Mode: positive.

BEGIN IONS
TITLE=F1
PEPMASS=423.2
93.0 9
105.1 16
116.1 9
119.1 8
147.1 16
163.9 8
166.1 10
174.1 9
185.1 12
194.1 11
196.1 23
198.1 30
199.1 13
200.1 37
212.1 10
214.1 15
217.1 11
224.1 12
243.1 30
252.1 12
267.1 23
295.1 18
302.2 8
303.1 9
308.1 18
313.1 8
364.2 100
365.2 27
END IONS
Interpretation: Composition C21H27O9+; not identified further. This ion alone may not settle the call. It comes off at 177 s.

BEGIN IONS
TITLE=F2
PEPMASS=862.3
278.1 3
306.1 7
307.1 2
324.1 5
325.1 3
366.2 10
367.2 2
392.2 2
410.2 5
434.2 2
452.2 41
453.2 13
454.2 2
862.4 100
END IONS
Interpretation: [2M+NH4]+ of C21H26O9; a weak lead is Calealactone B, C=C(C)C(=O)OC1C2C(=C)C(=O)OC2CC(C)C2OC2C(=O)C(C)(O)C1OC(C)=O or something close to it. This ion alone may not settle the call. It comes off at 177 s.

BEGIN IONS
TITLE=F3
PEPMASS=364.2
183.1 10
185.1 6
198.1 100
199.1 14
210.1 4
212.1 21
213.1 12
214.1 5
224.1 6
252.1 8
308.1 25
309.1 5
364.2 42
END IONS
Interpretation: Tentatively Austamide, CC1(C)C=CN2C(=O)C3=CCCN3C(=O)C2CC12Nc1ccccc1C2=O (C21H21N3O3, [M+H]+). It comes off at 198 s.
Chance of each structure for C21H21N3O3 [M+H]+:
0.54 Austamide, CC1(C)C=CN2C(=O)C3=CCCN3C(=O)C2CC12Nc1ccccc1C2=O
0.08 CC1(C)C=CN2C(=O)C3=CCCN3C(=O)C2CC2(O)C1=Nc1ccccc12
0.06 Spirotryprostatin B, CC(C)=CC1N2C(=O)C3CCCN3C(=O)C2=CC12C(O)=Nc1ccccc12
0.03 CC1(C)C=CN2C(=O)C3=CCCN3C(=O)C2Cc2c1[nH]c1cc(O)ccc21 (in silico)
0.29 none of these

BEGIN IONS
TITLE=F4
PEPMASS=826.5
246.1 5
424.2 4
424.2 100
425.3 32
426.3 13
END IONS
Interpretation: Ion formula probably C43H72NO14+. This ion alone may not settle the call. It comes off at 206 s.

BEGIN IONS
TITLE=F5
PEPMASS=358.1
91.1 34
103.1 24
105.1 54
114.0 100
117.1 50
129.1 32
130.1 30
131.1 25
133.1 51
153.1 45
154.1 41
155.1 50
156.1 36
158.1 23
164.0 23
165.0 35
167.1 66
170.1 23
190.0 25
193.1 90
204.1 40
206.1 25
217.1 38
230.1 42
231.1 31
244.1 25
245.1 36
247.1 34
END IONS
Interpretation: [M+H]+ of C20H20ClNO3, probably COc1cc(C(C)=CC=CC=CC=Cc2[nH]ccc2Cl)oc(=O)c1C. It comes off at 251 s.
Chance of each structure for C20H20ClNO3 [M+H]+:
0.72 COc1cc(C(C)=CC=CC=CC=Cc2[nH]ccc2Cl)oc(=O)c1C
0.28 none of these

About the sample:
MS platform: Maxis II HD Bruker q-TOF
Sample: run type: standard
Data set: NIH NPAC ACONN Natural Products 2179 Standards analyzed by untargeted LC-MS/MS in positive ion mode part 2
